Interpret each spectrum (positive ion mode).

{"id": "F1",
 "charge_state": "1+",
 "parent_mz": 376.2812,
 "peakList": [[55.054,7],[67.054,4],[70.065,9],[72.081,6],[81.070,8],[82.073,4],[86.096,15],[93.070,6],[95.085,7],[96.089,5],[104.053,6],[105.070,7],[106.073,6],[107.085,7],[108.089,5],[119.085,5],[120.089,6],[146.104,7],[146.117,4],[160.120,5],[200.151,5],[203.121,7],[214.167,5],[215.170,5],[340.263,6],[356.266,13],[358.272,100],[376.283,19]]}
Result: Tentative composition C23H38NO3+. It comes off at 167 s.
Peaks:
  55.054 C4H7+
  67.054 C5H7+
  70.065 C4H8N+
  72.081 C4H10N+
  81.070 C6H9+
  86.096 C5H12N+
  93.070 C7H9+
  95.085 C7H11+
  105.070 C8H9+
  107.085 C8H11+
  119.085 C9H11+
  146.117 C7H16NO2+
  340.263 C23H34NO+ (2 H2O lost)
  358.272 C23H36NO2+ (H2O lost)
  376.283 C23H38NO3+ (precursor)

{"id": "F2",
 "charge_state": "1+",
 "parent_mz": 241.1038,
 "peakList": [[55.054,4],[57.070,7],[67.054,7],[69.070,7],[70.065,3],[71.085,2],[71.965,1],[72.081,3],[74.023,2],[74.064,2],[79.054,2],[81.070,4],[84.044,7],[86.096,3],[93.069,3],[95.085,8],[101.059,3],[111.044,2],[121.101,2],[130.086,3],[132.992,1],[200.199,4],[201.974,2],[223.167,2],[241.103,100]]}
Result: Small ions: 101.059 C5H9O2+, 95.085 C7H11+, 86.096 C5H12N+, 84.044 C4H6NO+, 81.070 C6H9+, 79.054 C6H7+, 74.023 C2H4NO2+, 72.081 C4H10N+, 71.085 C5H11+, 69.070 C5H9+, 67.054 C5H7+, 57.070 C4H9+, 55.054 C4H7+. Often a marker: 86.096 (leucine or isoleucine immonium), 84.044 (glutamate or glutamine fragment); isomers are possible. No confident formula. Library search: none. It comes off at 215 s.

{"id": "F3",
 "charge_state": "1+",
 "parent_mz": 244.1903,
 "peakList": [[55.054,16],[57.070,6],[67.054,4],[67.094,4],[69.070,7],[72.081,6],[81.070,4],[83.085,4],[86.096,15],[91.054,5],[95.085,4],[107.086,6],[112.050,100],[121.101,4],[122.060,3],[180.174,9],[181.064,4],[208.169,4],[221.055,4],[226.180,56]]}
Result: Ion C13H26NO3+, likely [M+H]+ of C13H25NO3; structure open. Much of the strong signal is not assigned to this ion. It comes off at 235 s.

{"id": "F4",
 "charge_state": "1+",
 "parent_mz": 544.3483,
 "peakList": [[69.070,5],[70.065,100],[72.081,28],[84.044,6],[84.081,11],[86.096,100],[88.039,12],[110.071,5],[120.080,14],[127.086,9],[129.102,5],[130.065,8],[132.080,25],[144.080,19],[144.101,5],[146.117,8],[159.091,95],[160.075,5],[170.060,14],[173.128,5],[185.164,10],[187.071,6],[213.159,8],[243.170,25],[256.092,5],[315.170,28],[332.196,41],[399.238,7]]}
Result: Ion C29H46N5O5+, likely [M+H]+ of C29H45N5O5; structure open. It comes off at 158 s.
Possible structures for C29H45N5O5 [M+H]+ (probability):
  CCC(C)C(N)C(=O)NC(C(=O)NC(Cc1c[nH]c2ccccc12)C(=O)NC(CC(C)C)C(=O)OC)C(C)C (in silico), p=12%
  other, p=88%
Peaks:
  69.070 C5H9+
  70.065 C4H8N+
  72.081 C4H10N+
  84.044 C4H6NO+
  84.081 C5H10N+
  86.096 C5H12N+
  88.039 C3H6NO2+
  110.071 C5H8N3+
  120.080 C8H10N+
  127.086 C6H11N2O+
  129.102 C6H13N2O+
  130.065 C9H8N+
  132.080 C9H10N+
  144.080 C10H10N+
  144.101 C7H14NO2+
  146.117 C7H16NO2+
  159.091 C10H11N2+
  160.075 C10H10NO+
  170.060 C11H8NO+
  173.128 C8H17N2O2+
  185.164 C10H21N2O+
  187.071 C7H11N2O4+
  213.159 C11H21N2O2+
  243.170 C12H23N2O3+
  256.092 C10H14N3O5+
  315.170 C18H23N2O3+
  332.196 C18H26N3O3+
  399.238 C22H31N4O3+

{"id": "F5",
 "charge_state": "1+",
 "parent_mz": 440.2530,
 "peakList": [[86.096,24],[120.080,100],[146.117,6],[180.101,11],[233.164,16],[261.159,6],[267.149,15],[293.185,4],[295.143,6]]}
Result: [M+H]+ of C25H33N3O4; a weak lead is COC(=O)C(Cc1ccccc1)NC(=O)C(CC(C)C)NC(=O)C(N)Cc1ccccc1 or something close to it. It comes off at 157 s.
Possible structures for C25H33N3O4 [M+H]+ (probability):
  COC(=O)C(Cc1ccccc1)NC(=O)C(CC(C)C)NC(=O)C(N)Cc1ccccc1, p=24%
  COC(=O)C(Cc1ccccc1)NC(=O)C(Cc1ccccc1)NC(=O)C(N)CC(C)C (in silico), p=6%
  other, p=70%
Peaks:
  86.096 C5H12N+
  120.080 C8H10N+
  146.117 C7H16NO2+
  180.101 C10H14NO2+
  233.164 C14H21N2O+
  261.159 C15H21N2O2+
  267.149 C17H19N2O+
  295.143 C18H19N2O2+

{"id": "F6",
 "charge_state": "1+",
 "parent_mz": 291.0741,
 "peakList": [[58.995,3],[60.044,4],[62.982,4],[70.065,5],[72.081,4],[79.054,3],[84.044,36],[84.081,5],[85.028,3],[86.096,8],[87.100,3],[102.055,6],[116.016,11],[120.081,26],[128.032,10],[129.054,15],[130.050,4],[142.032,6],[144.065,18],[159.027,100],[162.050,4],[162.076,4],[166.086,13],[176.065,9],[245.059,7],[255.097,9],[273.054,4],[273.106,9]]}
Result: Small ions: 144.065 C6H10NO3+, 129.054 C6H9O3+, 120.081 C8H10N+, 102.055 C4H8NO2+, 86.096 C5H12N+, 84.044 C4H6NO+. Often a marker: 120.081 (phenylalanine immonium), 84.044 (glutamate or glutamine fragment); isomers are possible. No confident formula. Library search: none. It comes off at 25 s.

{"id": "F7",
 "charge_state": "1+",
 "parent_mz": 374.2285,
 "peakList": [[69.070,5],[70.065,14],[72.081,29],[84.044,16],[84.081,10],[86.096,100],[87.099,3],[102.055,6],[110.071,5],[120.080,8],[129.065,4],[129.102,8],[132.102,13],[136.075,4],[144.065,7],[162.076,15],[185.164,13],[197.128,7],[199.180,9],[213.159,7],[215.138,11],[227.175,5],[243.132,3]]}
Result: [M+H]+ of C17H31N3O6; a weak lead is Ile-Ile-Glu, CCC(C)C(N)C(=O)NC(C(=O)NC(CCC(=O)O)C(=O)O)C(C)CC or something close to it. It comes off at 141 s.
Possible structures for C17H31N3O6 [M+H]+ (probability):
  Ile-Ile-Glu, CCC(C)C(N)C(=O)NC(C(=O)NC(CCC(=O)O)C(=O)O)C(C)CC, p=15%
  Leu-Leu-Glu, CC(C)CC(N)C(=O)NC(CC(C)C)C(=O)NC(CCC(=O)O)C(=O)O, p=10%
  Ile-Leu-Glu, CCC(C)C(N)C(=O)NC(CC(C)C)C(=O)NC(CCC(=O)O)C(=O)O, p=7%
  Leu-Ile-Glu, CCC(C)C(NC(=O)C(N)CC(C)C)C(=O)NC(CCC(=O)O)C(=O)O, p=5%
  other, p=63%
Peaks:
  69.070 C5H9+
  70.065 C4H8N+
  72.081 C4H10N+
  84.044 C4H6NO+
  84.081 C5H10N+
  86.096 C5H12N+
  102.055 C4H8NO2+
  110.071 C5H8N3+
  120.080 C8H10N+
  129.065 C5H9N2O2+
  129.102 C6H13N2O+
  132.102 C6H14NO2+
  136.075 C8H10NO+
  144.065 C6H10NO3+
  162.076 C6H12NO4+
  185.164 C10H21N2O+
  197.128 C10H17N2O2+
  199.180 C11H23N2O+
  213.159 C11H21N2O2+
  215.138 C10H19N2O3+
  227.175 C12H23N2O2+

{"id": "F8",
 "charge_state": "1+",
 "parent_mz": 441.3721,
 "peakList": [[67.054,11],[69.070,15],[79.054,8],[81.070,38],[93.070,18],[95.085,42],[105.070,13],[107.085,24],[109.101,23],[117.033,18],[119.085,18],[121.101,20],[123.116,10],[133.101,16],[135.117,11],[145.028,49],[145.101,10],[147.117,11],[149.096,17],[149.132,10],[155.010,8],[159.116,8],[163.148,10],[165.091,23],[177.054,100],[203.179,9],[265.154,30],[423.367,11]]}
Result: Ion C30H49O2+, likely [M+H]+ of C30H48O2; structure open. Likely class: Prenol lipids. It comes off at 190 s.
Possible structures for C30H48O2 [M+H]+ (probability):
  allobetulone, CC1(C)CCC23CCC4(C)C(CCC5C6(C)CCC(=O)C(C)(C)C6CCC54C)C2C1OC3, p=8%
  Canophyllal, CC1C(=O)CCC2C1(C)CCC1C2(C)CCC2(C)C3CC(C)(C)CCC3(C=O)CCC12C, p=6%
  other, p=86%
Peaks:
  67.054 C5H7+
  69.070 C5H9+
  79.054 C6H7+
  81.070 C6H9+
  93.070 C7H9+
  95.085 C7H11+
  105.070 C8H9+
  107.085 C8H11+
  109.101 C8H13+
  117.033 C8H5O+
  119.085 C9H11+
  121.101 C9H13+
  123.116 C9H15+
  133.101 C10H13+
  135.117 C10H15+
  145.028 C9H5O2+
  145.101 C11H13+
  147.117 C11H15+
  149.096 C10H13O+
  149.132 C11H17+
  159.116 C12H15+
  163.148 C12H19+
  165.091 C10H13O2+
  203.179 C15H23+

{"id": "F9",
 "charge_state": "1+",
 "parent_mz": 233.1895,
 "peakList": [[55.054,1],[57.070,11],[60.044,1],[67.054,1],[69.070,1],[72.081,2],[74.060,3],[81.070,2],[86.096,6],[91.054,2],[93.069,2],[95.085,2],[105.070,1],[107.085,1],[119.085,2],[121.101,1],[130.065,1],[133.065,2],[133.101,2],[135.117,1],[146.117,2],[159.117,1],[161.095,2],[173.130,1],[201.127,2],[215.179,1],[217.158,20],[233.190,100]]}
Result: Small ions: 159.117 C12H15+, 135.117 C10H15+, 133.101 C10H13+, 121.101 C9H13+, 119.085 C9H11+, 107.085 C8H11+, 105.070 C8H9+, 95.085 C7H11+, 93.069 C7H9+, 91.054 C7H7+, 81.070 C6H9+, 69.070 C5H9+, 67.054 C5H7+, 57.070 C4H9+, 55.054 C4H7+. No confident formula. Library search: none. It comes off at 188 s.

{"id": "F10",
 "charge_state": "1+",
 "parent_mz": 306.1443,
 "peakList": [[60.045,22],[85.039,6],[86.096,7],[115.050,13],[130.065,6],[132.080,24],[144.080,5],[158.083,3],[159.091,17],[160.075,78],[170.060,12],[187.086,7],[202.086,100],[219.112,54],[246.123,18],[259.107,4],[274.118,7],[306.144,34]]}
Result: Likely COC(=O)C(Cc1c[nH]c2ccccc12)NC(=O)C(N)CO or a close isomer (C15H19N3O4, [M+H]+). Likely class: Carboxylic acids and derivatives. It comes off at 143 s.
Possible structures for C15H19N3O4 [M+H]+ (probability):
  COC(=O)C(Cc1c[nH]c2ccccc12)NC(=O)C(N)CO, p=75%
  other, p=25%
Peaks:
  60.045 C2H6NO+
  85.039 C3H5N2O+
  86.096 C5H12N+
  115.050 C4H7N2O2+
  130.065 C9H8N+
  132.080 C9H10N+
  144.080 C10H10N+
  159.091 C10H11N2+
  160.075 C10H10NO+
  170.060 C11H8NO+
  187.086 C11H11N2O+
  202.086 C12H12NO2+
  219.112 C12H15N2O2+ (C3H5NO2 lost)
  246.123 C13H16N3O2+ (C2H4O2 lost)
  259.107 C14H15N2O3+ (CH5NO lost)
  274.118 C14H16N3O3+ (CH4O lost)
  306.144 C15H20N3O4+ (precursor)

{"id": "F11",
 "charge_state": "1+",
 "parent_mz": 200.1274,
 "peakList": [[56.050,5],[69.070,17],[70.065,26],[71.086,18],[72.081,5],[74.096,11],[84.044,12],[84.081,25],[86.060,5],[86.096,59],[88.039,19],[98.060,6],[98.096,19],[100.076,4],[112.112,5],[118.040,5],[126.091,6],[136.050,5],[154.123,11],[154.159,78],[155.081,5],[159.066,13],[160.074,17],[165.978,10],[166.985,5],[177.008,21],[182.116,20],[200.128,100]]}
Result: The ion is C10H18NO3+. It comes off at 234 s.
Peaks:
  56.050 C3H6N+
  69.070 C5H9+
  70.065 C4H8N+
  71.086 C5H11+
  72.081 C4H10N+
  74.096 C4H12N+
  84.044 C4H6NO+
  84.081 C5H10N+
  86.060 C4H8NO+
  86.096 C5H12N+
  88.039 C3H6NO2+
  98.060 C5H8NO+
  98.096 C6H12N+
  100.076 C5H10NO+
  112.112 C7H14N+ (C3H4O3 lost)
  126.091 C7H12NO+ (C3H6O2 lost)
  154.123 C9H16NO+ (CH2O2 lost)
  182.116 C10H16NO2+ (H2O lost)
  200.128 C10H18NO3+ (precursor)

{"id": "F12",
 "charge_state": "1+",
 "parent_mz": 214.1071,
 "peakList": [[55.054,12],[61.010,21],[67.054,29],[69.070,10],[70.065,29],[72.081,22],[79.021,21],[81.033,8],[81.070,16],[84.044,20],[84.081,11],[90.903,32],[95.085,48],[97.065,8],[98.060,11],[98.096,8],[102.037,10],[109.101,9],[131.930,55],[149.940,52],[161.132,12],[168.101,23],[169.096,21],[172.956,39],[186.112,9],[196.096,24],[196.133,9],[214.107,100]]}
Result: Tentative composition C10H16NO4+. It comes off at 212 s.
Peaks:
  55.054 C4H7+
  67.054 C5H7+
  69.070 C5H9+
  70.065 C4H8N+
  72.081 C4H10N+
  81.033 C5H5O+
  81.070 C6H9+
  84.044 C4H6NO+
  84.081 C5H10N+
  95.085 C7H11+
  97.065 C6H9O+
  98.060 C5H8NO+
  98.096 C6H12N+
  109.101 C8H13+
  168.101 C9H14NO2+ (CH2O2 lost)
  186.112 C9H16NO3+ (CO lost)
  196.096 C10H14NO3+ (H2O lost)
  214.107 C10H16NO4+ (precursor)

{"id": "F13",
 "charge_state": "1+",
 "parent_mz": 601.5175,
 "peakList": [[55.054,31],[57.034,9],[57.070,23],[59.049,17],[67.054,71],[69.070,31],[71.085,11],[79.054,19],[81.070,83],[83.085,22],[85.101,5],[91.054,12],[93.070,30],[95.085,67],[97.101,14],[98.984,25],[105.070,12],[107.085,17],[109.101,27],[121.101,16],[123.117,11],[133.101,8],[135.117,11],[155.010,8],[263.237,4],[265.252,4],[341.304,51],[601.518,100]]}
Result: Ion C39H69O4+, likely [M+H-H2O]+ of C39H70O5; structure open. Likely class: Glycerolipids. It comes off at 223 s.
Peaks:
  55.054 C4H7+
  57.034 C3H5O+
  57.070 C4H9+
  59.049 C3H7O+
  67.054 C5H7+
  69.070 C5H9+
  71.085 C5H11+
  79.054 C6H7+
  81.070 C6H9+
  83.085 C6H11+
  85.101 C6H13+
  91.054 C7H7+
  93.070 C7H9+
  95.085 C7H11+
  97.101 C7H13+
  105.070 C8H9+
  107.085 C8H11+
  109.101 C8H13+
  121.101 C9H13+
  123.117 C9H15+
  133.101 C10H13+
  135.117 C10H15+
  263.237 C18H31O+
  265.252 C18H33O+
  341.304 C21H41O3+
  601.518 C39H69O4+ (precursor)

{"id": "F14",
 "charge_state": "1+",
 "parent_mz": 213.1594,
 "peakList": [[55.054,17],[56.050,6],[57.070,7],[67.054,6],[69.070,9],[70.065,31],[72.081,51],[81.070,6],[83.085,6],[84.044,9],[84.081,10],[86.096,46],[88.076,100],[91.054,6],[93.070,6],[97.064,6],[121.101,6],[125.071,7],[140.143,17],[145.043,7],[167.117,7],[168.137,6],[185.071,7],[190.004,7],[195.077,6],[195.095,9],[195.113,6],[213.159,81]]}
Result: Ion C11H21N2O2+, likely [M+H]+ of C11H20N2O2; structure open. It comes off at 219 s.
Peaks:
  55.054 C4H7+
  56.050 C3H6N+
  57.070 C4H9+
  67.054 C5H7+
  69.070 C5H9+
  70.065 C4H8N+
  72.081 C4H10N+
  81.070 C6H9+
  83.085 C6H11+
  84.044 C4H6NO+
  84.081 C5H10N+
  86.096 C5H12N+
  88.076 C4H10NO+
  91.054 C7H7+
  93.070 C7H9+
  97.064 C6H9O+
  121.101 C9H13+ (C2H8N2O2 lost)
  125.071 C6H9N2O+ (C5H12O lost)
  140.143 C9H18N+ (C2H3NO2 lost)
  167.117 C9H15N2O+ (C2H6O lost)
  168.137 C10H18NO+ (CH3NO lost)
  213.159 C11H21N2O2+ (precursor)

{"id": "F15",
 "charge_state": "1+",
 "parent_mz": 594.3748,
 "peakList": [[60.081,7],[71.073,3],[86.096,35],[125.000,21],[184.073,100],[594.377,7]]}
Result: Likely the lipid PC 21:1;O (C29H57NO9P, [M]+). It comes off at 184 s.
Peaks:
  60.081 C3H10N+
  86.096 C5H12N+
  125.000 C2H6O4P+
  184.073 C5H15NO4P+
  594.377 C29H57NO9P+ (precursor)

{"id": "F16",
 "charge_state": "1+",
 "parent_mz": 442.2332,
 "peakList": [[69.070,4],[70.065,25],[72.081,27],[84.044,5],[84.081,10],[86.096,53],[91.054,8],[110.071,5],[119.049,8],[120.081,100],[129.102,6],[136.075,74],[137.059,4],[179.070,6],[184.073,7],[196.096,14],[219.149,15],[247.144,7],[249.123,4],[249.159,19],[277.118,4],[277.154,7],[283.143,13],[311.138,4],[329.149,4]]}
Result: Ion C24H32N3O5+, likely [M+H]+ of C24H31N3O5; structure open. It comes off at 147 s.
Possible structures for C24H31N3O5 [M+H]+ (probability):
  Tyr-Leu-Phe, CC(C)CC(NC(=O)C(N)Cc1ccc(O)cc1)C(=O)NC(Cc1ccccc1)C(=O)O, p=6%
  Tyr-Phe-Leu, CC(C)CC(NC(=O)C(Cc1ccccc1)NC(=O)C(N)Cc1ccc(O)cc1)C(=O)O, p=5%
  Tyr-Phe-Ile, CCC(C)C(NC(=O)C(Cc1ccccc1)NC(=O)C(N)Cc1ccc(O)cc1)C(=O)O, p=4%
  other, p=85%
Peaks:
  70.065 C4H8N+
  72.081 C4H10N+
  84.044 C4H6NO+
  84.081 C5H10N+
  86.096 C5H12N+
  91.054 C7H7+
  110.071 C5H8N3+
  119.049 C8H7O+
  120.081 C8H10N+
  129.102 C6H13N2O+
  136.075 C8H10NO+
  137.059 C8H9O2+
  179.070 C10H11O3+
  196.096 C10H14NO3+
  219.149 C13H19N2O+
  247.144 C14H19N2O2+
  249.159 C14H21N2O2+
  277.154 C15H21N2O3+
  283.143 C17H19N2O2+
  311.138 C18H19N2O3+
  329.149 C18H21N2O4+

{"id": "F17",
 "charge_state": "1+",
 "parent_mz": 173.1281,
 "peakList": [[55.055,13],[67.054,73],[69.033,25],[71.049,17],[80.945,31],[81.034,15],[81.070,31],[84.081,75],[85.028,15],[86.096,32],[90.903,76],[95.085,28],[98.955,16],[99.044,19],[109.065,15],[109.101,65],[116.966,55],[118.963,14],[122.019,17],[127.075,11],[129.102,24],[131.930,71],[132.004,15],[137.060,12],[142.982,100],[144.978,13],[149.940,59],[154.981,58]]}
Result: Tentative composition C8H17N2O2+. This ion alone may not settle the call. Much of the strong signal is not assigned to this ion. It comes off at 129 s.

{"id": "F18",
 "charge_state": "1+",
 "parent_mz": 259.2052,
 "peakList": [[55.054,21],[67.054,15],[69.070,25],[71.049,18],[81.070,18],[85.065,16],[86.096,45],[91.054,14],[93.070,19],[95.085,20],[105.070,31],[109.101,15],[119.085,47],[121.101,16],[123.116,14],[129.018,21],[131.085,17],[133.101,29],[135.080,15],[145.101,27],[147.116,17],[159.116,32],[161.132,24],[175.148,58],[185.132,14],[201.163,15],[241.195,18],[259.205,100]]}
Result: Losses from the precursor: H2O to 241.195. Small ions: 161.132 C12H17+, 159.116 C12H15+, 147.116 C11H15+, 145.101 C11H13+, 135.080 C9H11O+, 133.101 C10H13+, 131.085 C10H11+, 123.116 C9H15+, 121.101 C9H13+, 119.085 C9H11+, 109.101 C8H13+, 105.070 C8H9+, 95.085 C7H11+, 93.070 C7H9+, 91.054 C7H7+, 85.065 C5H9O+, 81.070 C6H9+, 71.049 C4H7O+, 69.070 C5H9+, 67.054 C5H7+, 55.054 C4H7+. Often a marker: 91.054 (benzyl or tropylium); isomers are possible. No confident formula. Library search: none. It comes off at 194 s.

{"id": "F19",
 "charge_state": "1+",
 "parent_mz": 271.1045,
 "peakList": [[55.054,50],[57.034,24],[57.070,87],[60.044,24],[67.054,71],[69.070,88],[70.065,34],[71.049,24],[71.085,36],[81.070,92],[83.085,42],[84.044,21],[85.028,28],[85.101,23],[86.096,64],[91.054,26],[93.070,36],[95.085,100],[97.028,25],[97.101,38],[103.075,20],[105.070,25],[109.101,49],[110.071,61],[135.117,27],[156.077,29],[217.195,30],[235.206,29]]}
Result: Small ions: 156.077 C6H10N3O2+, 135.117 C10H15+, 110.071 C5H8N3+, 109.101 C8H13+, 105.070 C8H9+, 103.075 C5H11O2+, 97.101 C7H13+, 97.028 C5H5O2+, 95.085 C7H11+, 93.070 C7H9+, 91.054 C7H7+, 86.096 C5H12N+, 85.101 C6H13+, 85.028 C4H5O2+, 84.044 C4H6NO+, 83.085 C6H11+, 81.070 C6H9+, 71.085 C5H11+, 71.049 C4H7O+, 70.065 C4H8N+, 69.070 C5H9+, 67.054 C5H7+, 60.044 C2H6NO+, 57.070 C4H9+, 57.034 C3H5O+, 55.054 C4H7+. Often a marker: 110.071 (histidine immonium), 91.054 (benzyl or tropylium), 86.096 (leucine or isoleucine immonium); isomers are possible. No confident formula. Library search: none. It comes off at 23 s.

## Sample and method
Source: Mus musculus
Acquired on: Q Exactive
Study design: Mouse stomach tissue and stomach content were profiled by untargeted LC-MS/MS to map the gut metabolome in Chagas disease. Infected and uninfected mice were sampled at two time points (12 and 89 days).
Run details: method: C8 reverse phase, positive ESI, Q Exactive Plus, ddMS2; material: stomach tissue
Title: Mice GIMap Stomach Positive
